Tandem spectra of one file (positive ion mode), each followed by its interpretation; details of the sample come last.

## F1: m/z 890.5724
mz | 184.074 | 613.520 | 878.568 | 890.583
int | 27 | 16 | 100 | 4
Best ion formula, uncertain: C46H85NO13P+. This scan alone may not settle the call. It comes off at 337 s.

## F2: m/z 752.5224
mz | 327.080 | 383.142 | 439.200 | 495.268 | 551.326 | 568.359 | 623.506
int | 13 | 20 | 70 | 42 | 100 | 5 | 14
Best ion formula, uncertain: C40H76NNaO8P+. This ion alone may not settle the call. Some main peaks are unassigned, so the spectrum may be mixed. It comes off at 338 s.

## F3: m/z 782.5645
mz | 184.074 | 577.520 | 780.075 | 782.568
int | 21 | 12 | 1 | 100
C44H81NO8P+; most likely C44H80NO8P as [M+H]+. No structure assigned. It comes off at 349 s.
Annotated peaks: 184.074 C5H15NO4P+; 577.520 C37H69O4+; 782.568 C44H81NO8P+ precursor

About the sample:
Source: Mus musculus
Time: 1 year old
Material: retinal tissue
Genotype: wild type
Title: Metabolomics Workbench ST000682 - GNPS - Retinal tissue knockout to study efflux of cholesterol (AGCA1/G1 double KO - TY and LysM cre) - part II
